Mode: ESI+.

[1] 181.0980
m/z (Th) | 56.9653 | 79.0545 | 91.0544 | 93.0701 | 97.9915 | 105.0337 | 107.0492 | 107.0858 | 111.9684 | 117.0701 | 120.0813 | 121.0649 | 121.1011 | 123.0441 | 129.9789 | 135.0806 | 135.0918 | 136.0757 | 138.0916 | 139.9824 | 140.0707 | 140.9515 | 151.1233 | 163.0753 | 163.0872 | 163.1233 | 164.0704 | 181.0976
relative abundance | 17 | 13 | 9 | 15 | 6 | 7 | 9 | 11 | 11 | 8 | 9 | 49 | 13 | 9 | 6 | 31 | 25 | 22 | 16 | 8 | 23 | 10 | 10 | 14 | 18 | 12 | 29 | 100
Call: Best ion formula, uncertain: C9H13N2O2+. (p = 0.82). Retention 1.9 min.
Peak assignments: 79.0545: C6H7+ | 91.0544: C7H7+ | 93.0701: C7H9+ | 105.0337: C7H5O+ | 107.0492: C7H7O+ | 107.0858: C8H11+ | 120.0813: C8H10N+ | 121.0649: C8H9O+ | 123.0441: C7H7O2+ | 135.0918: C8H11N2+ | 136.0757: C8H10NO+ | 138.0916: C8H12NO+ | 140.0707: C7H10NO2+ | 163.0872: C9H11N2O+ | 164.0704: C9H10NO2+ | 181.0976: C9H13N2O2+ precursor

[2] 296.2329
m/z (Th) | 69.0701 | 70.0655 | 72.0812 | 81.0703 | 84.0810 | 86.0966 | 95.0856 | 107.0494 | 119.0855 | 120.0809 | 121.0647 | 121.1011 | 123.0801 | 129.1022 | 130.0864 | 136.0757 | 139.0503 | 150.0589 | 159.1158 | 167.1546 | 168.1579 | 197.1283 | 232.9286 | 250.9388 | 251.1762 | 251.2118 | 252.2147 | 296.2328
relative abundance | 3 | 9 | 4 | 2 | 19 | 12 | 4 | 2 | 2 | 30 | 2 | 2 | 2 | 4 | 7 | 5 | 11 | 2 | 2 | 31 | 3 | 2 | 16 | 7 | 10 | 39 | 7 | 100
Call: Losses from the precursor: CH3NO to 251.2118, C2H7N to 251.1762. Fragments with one fitting formula: 167.1546 C10H19N2+, 139.0503 C6H7N2O2+, 120.0809 C8H10N+, 95.0856 C7H11+, 86.0966 C5H12N+, 84.0810 C5H10N+, 81.0703 C6H9+, 72.0812 C4H10N+, 70.0655 C4H8N+, 69.0701 C5H9+. Commonly read as 120.0809 (phenylalanine immonium), 86.0966 (leucine or isoleucine immonium), 84.0810 (lysine or pipecolate immonium), though other structures fit. Ranked ion formulas (unconfirmed): C16H30N3O2+ (score 0.20, explains 82%). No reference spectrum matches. Retention 1.9 min.

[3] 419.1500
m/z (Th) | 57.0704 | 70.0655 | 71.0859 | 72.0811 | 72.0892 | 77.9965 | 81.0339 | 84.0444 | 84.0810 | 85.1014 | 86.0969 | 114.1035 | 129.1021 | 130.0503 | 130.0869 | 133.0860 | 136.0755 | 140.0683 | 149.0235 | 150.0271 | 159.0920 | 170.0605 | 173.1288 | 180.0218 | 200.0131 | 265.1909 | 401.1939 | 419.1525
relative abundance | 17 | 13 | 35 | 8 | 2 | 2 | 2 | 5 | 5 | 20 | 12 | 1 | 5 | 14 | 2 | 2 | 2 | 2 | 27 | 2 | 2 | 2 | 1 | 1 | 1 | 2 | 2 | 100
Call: Fragments with one fitting formula: 159.0920 C10H11N2+, 130.0869 C6H12NO2+, 130.0503 C5H8NO3+, 86.0969 C5H12N+, 85.1014 C6H13+, 84.0810 C5H10N+, 84.0444 C4H6NO+, 81.0339 C5H5O+, 72.0811 C4H10N+, 71.0859 C5H11+, 70.0655 C4H8N+, 57.0704 C4H9+. Commonly read as 86.0969 (leucine or isoleucine immonium), 84.0444 (glutamate or glutamine fragment), 70.0655 (proline immonium), though other structures fit. Formula: undetermined. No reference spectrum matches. Retention 1.9 min.

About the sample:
Sample origin: Rattus norvegicus
Acquired on: Q Exactive
Preparation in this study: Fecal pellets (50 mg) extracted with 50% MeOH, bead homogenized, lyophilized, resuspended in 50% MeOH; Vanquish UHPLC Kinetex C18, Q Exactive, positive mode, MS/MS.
Sample: material: feces
Project: ONR RatStudy
Tags: Sleep Deprivation
